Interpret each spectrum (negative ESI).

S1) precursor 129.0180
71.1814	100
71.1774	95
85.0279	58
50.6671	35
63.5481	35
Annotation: Likely inorganic or metal-containing ion. A better scan would help confirm this. Confidence 0.78. The spectrum may be mixed. RT = 1501 s Collision energy 21.5.

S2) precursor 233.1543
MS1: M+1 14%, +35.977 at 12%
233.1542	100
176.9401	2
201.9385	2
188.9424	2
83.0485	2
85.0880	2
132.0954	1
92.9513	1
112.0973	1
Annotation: Likely inorganic or metal-containing ion. A better scan would help confirm this. Confidence 0.78. RT = 1503 s Collision energy 21.5.

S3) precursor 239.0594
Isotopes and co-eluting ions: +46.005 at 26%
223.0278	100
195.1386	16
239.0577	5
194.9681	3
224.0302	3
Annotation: Ranked ion formulas (unconfirmed): C11H12ClN2O2-, score 0.28. RT = 1504 s Collision energy 21.5.

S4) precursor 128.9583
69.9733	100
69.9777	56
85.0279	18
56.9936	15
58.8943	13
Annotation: Likely inorganic or metal-containing ion. A better scan would help confirm this. Confidence 0.78. The spectrum may be mixed. RT = 1506 s Collision energy 21.5.

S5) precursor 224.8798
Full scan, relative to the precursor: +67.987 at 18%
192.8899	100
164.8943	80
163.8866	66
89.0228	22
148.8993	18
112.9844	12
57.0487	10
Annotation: Likely inorganic or metal-containing ion. Confidence 0.80. RT = 1508 s Collision energy 21.5.

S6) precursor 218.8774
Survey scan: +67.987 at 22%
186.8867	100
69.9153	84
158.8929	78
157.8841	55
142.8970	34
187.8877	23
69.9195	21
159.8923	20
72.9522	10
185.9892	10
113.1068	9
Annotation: Likely inorganic or metal-containing ion. Confidence 0.80. RT = 1508 s Collision energy 21.5.

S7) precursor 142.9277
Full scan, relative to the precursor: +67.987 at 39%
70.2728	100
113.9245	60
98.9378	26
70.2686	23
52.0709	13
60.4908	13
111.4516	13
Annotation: Likely inorganic or metal-containing ion. A better scan would help confirm this. Confidence 0.78. RT = 1509 s Collision energy 21.5.

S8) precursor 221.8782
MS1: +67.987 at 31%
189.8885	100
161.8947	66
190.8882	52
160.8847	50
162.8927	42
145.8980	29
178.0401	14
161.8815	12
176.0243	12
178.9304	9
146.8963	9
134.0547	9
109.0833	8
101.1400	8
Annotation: Likely inorganic or metal-containing ion. Confidence 0.80. RT = 1509 s Collision energy 21.5.

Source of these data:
Organism: Solanum lycopersicum
Acquired on: Thermo Q Exactive Plus Orbitrap
Study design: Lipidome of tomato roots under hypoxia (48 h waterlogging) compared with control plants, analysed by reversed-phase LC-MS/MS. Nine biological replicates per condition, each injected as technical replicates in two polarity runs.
Material: roots
Strain: Moneymaker
Treatment: control (no waterlogging)
Method: C30 reversed phase, negative mode
Extract: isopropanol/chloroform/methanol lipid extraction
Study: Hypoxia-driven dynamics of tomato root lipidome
